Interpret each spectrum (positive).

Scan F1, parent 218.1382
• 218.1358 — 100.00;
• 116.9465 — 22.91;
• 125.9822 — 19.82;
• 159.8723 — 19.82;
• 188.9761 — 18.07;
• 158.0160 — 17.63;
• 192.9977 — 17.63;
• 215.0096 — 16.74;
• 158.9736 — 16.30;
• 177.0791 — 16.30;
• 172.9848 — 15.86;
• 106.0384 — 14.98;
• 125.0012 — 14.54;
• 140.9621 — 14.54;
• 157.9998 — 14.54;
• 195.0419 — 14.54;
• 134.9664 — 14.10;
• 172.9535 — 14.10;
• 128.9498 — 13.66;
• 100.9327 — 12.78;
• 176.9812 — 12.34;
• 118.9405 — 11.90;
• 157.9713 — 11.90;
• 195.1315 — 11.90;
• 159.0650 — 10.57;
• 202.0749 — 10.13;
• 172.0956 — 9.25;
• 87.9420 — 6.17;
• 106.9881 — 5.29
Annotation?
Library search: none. Formula: undetermined. Mass differences fit C2H6O to 172.0956, C3H9N to 159.0650. RT 47 s.

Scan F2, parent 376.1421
• 376.1425 — 100.00 C16H26NO7S+ precursor;
• 200.1093 — 59.91 C10H18NOS+;
• 201.1126 — 8.34;
• 156.0833 — 6.87 C8H14NS+;
• 202.1104 — 1.82;
• 181.0695 — 1.43;
• 113.0238 — 1.36
Identity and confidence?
Tentative composition C16H26NO7S+. RT 100 s.
Possible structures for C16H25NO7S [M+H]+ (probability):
  CC1OC2(CS1)C[N+]1(C3OC(C(=O)[O-])C(O)C(O)C3O)CCC2CC1 (0.12)
  something else (0.88)

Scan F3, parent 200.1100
• 200.1104 — 100.00 C10H18NOS+ precursor;
• 156.0838 — 11.90 C8H14NS+ loss of C2H4O;
• 159.9695 — 2.31;
• 125.0404 — 1.83 C7H9S+ loss of C3H9NO;
• 126.0901 — 1.61 C7H12NO+ loss of C3H6S;
• 106.9927 — 1.52;
• 157.0851 — 1.42;
• 176.9786 — 1.22;
• 144.0641 — 1.20;
• 111.0989 — 1.04;
• 145.0663 — 0.92;
• 158.0009 — 0.92;
• 167.0553 — 0.88;
• 127.0510 — 0.84;
• 177.9826 — 0.84;
• 193.9828 — 0.84;
• 114.9700 — 0.82;
• 125.0015 — 0.82;
• 158.9892 — 0.80;
• 82.0652 — 0.78 C5H8N+;
• 182.1809 — 0.78;
• 180.9639 — 0.70;
• 136.9531 — 0.68;
• 97.9697 — 0.66;
• 98.9759 — 0.66;
• 141.9539 — 0.66;
• 185.0459 — 0.66;
• 111.0234 — 0.64;
• 155.1033 — 0.64;
• 131.9769 — 0.62;
• 125.9617 — 0.60;
• 158.1554 — 0.60;
• 111.1227 — 0.58;
• 147.9338 — 0.58;
• 152.9312 — 0.52
Which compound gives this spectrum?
Tentatively Cevimeline, CC1OC2(CS1)CN1CCC2CC1 (C10H17NOS, [M+H]+). Class: Azaspirodecane derivatives. RT 104 s.
Possible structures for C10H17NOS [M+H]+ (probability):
  Cevimeline, CC1OC2(CS1)CN1CCC2CC1 (0.56)
  CC(=O)C1C2CCSCC2CN1C (0.04)
  CC1OC2(CS1)CC1CCN2CC1 (0.03)
  something else (0.37)

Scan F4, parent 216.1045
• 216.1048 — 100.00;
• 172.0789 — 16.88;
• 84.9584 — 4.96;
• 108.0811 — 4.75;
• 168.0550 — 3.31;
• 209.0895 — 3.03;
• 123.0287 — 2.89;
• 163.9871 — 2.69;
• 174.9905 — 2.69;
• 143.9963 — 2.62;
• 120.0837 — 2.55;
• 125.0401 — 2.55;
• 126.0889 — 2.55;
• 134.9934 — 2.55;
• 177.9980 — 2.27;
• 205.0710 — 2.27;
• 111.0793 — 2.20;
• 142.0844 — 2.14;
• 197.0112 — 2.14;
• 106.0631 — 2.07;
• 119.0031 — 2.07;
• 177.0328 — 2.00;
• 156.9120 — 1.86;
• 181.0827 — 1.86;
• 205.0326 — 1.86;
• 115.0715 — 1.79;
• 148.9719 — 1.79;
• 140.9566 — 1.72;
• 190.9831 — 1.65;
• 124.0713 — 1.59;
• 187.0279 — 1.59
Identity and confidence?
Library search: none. Formula: undetermined. Mass differences fit C3H9NO2 to 125.0401. RT 105 s.

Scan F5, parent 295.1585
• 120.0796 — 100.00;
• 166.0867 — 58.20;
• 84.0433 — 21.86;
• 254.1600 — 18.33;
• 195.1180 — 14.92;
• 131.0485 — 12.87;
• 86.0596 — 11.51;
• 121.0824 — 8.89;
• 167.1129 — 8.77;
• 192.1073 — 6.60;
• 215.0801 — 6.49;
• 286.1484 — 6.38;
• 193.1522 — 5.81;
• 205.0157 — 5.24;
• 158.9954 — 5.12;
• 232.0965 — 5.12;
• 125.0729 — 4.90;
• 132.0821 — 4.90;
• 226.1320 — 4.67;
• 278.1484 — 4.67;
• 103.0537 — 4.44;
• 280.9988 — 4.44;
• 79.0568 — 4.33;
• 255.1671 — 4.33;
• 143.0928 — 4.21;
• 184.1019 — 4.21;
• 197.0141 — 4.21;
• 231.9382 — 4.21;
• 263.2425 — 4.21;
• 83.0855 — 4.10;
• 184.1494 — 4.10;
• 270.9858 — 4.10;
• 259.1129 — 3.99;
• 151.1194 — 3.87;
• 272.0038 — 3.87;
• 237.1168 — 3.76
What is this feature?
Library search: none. Formula: undetermined. Low-mass fragments fit 120.0796 C8H10N+, 86.0596 C4H8NO+, 84.0433 C4H6NO+. Commonly read as 120.0796 (phenylalanine immonium), 84.0433 (glutamate or glutamine fragment), though other structures fit. RT 105 s.

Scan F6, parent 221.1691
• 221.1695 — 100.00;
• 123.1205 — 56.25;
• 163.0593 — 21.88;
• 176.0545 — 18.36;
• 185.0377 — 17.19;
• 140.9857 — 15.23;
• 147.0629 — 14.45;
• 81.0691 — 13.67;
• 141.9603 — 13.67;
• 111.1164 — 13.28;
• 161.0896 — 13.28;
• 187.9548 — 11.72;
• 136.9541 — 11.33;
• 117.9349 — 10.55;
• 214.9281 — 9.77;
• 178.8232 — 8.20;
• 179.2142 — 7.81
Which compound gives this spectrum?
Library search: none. Formula: undetermined. RT 106 s.

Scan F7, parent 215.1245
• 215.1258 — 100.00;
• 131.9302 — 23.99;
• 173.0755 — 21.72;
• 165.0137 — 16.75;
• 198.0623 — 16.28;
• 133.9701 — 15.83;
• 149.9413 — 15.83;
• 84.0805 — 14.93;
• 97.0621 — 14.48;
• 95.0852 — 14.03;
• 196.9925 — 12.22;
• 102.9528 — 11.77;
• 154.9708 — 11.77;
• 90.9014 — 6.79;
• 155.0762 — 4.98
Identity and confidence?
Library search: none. Formula: undetermined. Low-mass fragments fit 84.0805 C5H10N+. Commonly read as 84.0805 (lysine or pipecolate immonium), though other structures fit. RT 124 s.

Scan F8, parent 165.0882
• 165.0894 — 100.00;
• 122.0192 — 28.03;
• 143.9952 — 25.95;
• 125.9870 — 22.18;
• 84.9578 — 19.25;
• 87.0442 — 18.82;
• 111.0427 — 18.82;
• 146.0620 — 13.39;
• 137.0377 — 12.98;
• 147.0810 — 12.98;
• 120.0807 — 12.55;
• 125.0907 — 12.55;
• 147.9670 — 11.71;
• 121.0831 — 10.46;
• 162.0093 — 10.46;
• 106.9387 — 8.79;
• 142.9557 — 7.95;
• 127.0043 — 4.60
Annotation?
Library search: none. Formula: undetermined. Low-mass fragments fit 120.0807 C8H10N+, 87.0442 C4H7O2+. Commonly read as 120.0807 (phenylalanine immonium), though other structures fit. RT 141 s.

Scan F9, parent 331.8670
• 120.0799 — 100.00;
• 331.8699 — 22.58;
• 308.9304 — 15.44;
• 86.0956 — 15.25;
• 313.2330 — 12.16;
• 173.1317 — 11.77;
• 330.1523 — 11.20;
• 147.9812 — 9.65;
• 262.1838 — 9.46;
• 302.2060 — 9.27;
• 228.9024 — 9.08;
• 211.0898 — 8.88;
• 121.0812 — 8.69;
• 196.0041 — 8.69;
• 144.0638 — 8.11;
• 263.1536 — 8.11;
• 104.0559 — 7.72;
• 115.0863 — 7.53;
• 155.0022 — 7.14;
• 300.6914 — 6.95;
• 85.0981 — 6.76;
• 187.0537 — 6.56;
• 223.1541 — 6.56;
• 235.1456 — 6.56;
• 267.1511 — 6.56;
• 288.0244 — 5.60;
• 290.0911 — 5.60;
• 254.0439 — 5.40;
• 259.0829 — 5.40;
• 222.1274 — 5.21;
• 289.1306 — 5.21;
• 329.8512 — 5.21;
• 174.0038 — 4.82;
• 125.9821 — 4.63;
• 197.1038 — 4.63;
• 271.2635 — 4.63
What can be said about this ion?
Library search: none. Formula: undetermined. Low-mass fragments fit 120.0799 C8H10N+, 115.0863 C5H11N2O+, 86.0956 C5H12N+. Commonly read as 120.0799 (phenylalanine immonium), 86.0956 (leucine or isoleucine immonium), though other structures fit. RT 141 s.

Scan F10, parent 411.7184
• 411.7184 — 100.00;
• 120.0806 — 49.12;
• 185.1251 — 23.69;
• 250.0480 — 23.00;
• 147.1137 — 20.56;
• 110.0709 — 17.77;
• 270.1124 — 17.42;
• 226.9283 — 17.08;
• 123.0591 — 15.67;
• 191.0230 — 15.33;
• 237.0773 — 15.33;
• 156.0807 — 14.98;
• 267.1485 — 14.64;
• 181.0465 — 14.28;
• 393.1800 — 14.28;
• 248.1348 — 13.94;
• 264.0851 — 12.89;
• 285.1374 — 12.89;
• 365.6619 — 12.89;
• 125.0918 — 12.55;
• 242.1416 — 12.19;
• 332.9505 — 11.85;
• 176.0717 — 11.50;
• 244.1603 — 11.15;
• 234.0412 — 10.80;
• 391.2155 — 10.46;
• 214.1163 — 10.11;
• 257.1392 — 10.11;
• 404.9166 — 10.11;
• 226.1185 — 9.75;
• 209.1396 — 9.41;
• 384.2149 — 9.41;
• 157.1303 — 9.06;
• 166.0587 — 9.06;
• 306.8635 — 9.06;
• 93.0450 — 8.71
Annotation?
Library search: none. Formula: undetermined. Low-mass fragments fit 156.0807 C11H10N+, 120.0806 C8H10N+, 110.0709 C5H8N3+, 93.0450 C5H5N2+. Commonly read as 120.0806 (phenylalanine immonium), 110.0709 (histidine immonium), though other structures fit. RT 149 s.

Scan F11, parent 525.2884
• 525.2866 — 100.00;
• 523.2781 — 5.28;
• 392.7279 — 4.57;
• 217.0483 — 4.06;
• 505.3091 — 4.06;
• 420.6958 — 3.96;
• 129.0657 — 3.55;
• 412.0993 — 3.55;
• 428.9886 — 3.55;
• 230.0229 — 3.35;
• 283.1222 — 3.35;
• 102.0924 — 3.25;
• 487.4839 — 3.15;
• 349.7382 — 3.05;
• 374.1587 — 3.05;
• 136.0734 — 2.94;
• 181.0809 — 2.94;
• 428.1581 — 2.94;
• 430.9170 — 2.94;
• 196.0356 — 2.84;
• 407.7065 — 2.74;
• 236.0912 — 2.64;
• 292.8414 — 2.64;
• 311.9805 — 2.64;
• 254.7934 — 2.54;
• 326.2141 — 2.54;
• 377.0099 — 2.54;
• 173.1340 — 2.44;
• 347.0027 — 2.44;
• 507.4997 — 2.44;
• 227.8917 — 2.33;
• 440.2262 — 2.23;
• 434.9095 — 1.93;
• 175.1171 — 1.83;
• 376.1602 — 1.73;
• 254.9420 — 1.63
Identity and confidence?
Tentative composition C22H46NaO12+. This ion alone may not settle the call. RT 151 s.

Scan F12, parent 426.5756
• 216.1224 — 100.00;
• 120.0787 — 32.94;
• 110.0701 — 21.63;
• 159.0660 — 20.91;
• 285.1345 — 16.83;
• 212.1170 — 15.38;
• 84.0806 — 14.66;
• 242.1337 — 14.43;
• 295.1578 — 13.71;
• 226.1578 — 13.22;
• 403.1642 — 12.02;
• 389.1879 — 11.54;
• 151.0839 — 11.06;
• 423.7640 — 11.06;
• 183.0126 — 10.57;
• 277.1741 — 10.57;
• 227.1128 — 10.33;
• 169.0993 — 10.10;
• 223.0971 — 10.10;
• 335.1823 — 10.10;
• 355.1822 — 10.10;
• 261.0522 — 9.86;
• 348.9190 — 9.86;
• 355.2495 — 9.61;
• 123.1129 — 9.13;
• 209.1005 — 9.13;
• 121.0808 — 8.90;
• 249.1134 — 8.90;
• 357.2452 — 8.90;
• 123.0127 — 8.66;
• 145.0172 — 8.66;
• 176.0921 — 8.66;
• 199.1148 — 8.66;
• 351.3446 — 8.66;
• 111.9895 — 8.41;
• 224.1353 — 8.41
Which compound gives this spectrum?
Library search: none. Formula: undetermined. Low-mass fragments fit 110.0701 C5H8N3+, 84.0806 C5H10N+. Commonly read as 110.0701 (histidine immonium), though other structures fit. RT 162 s.

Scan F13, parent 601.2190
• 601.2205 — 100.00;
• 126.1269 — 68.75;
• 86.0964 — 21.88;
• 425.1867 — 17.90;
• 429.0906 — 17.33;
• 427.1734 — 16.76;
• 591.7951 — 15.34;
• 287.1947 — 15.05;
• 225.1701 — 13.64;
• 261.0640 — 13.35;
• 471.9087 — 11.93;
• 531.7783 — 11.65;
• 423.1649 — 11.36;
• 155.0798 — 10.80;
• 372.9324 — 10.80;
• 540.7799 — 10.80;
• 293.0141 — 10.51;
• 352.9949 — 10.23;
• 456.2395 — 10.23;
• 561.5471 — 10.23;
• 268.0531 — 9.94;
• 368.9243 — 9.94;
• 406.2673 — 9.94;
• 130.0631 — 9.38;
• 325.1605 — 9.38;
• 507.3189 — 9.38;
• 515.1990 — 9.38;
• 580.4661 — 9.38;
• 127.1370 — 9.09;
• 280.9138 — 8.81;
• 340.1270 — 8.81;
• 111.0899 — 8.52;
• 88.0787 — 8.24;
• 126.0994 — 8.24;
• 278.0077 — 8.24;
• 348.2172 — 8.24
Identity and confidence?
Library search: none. Formula: undetermined. Mass differences fit C6H8O6 to 425.1867. Low-mass fragments fit 126.1269 C8H16N+, 86.0964 C5H12N+. Commonly read as 86.0964 (leucine or isoleucine immonium), though other structures fit. RT 173 s.

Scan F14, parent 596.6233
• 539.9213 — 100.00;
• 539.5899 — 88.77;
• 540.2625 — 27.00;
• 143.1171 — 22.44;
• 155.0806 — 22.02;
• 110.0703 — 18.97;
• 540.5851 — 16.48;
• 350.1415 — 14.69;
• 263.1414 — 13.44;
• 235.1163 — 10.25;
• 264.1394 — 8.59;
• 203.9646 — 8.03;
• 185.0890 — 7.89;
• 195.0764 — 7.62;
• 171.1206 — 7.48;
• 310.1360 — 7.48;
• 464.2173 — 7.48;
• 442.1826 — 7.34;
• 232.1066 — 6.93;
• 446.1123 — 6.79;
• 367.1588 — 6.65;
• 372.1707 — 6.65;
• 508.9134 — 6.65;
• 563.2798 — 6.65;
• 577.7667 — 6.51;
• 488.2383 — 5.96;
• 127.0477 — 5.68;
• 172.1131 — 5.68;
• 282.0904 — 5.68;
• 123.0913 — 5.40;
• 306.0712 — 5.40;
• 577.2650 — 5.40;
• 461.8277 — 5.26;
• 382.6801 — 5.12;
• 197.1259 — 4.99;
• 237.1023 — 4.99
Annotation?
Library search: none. Formula: undetermined. Low-mass fragments fit 155.0806 C7H11N2O2+, 143.1171 C7H15N2O+, 123.0913 C7H11N2+, 110.0703 C5H8N3+. Commonly read as 110.0703 (histidine immonium), though other structures fit. RT 174 s.

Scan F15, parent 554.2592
• 263.1407 — 100.00;
• 350.1710 — 26.12;
• 177.1010 — 22.06 C10H13N2O+;
• 264.1443 — 20.54;
• 205.0990 — 17.07;
• 185.0911 — 14.36 C8H13N2O3+;
• 536.2755 — 11.63;
• 389.1919 — 10.12 C20H27N3O5+•;
• 534.2727 — 8.91;
• 219.1111 — 8.46 C12H15N2O2+;
• 166.0794 — 8.01;
• 298.1233 — 7.40;
• 226.1534 — 6.80 C11H20N3O2+;
• 120.0788 — 6.65;
• 332.1667 — 6.65;
• 370.9068 — 6.65;
• 225.1275 — 6.49;
• 265.1502 — 6.49;
• 444.2207 — 6.49 C22H30N5O5+;
• 129.1014 — 6.19 C6H13N2O+;
• 123.0819 — 6.04;
• 459.1107 — 6.04;
• 519.0082 — 6.04;
• 248.9381 — 5.74;
• 507.4903 — 5.74;
• 552.1974 — 5.74;
• 186.1183 — 5.59;
• 338.0578 — 5.59;
• 354.0148 — 5.59;
• 167.0438 — 5.44 C7H7N2O3+;
• 333.2785 — 5.44;
• 337.0083 — 5.44;
• 498.4894 — 5.44;
• 87.0995 — 5.29;
• 211.2564 — 5.29;
• 255.1292 — 5.29 C7H19N4O6+
Which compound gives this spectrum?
Tentative composition C28H36N5O7+. RT 179 s.

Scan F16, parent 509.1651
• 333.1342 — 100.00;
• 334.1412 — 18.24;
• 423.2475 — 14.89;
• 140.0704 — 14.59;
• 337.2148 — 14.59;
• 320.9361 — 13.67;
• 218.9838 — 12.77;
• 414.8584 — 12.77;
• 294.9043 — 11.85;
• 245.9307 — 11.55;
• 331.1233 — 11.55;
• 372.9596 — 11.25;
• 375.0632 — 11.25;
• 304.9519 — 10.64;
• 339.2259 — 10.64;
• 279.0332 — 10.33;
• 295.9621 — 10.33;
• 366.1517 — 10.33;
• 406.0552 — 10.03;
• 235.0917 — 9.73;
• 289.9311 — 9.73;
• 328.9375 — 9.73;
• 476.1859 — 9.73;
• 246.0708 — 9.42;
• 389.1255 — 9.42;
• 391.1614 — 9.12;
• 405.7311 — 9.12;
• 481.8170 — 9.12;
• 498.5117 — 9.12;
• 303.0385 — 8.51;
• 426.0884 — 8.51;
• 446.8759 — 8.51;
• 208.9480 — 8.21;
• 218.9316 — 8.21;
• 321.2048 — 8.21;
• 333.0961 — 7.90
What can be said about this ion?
Tentative composition C22H30NaO12+. This scan alone may not settle the call. RT 181 s.

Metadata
Organism: Homo sapiens
Mass spectrometer: maXis 4G
Preparation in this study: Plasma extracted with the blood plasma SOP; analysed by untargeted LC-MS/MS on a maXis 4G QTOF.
Clinical group: liver cirrhosis
Material: blood plasma
Project: Nobel twin study blood plasma
Keywords: blood, serum, twins, NAFLD, Cirrhosis
Accession: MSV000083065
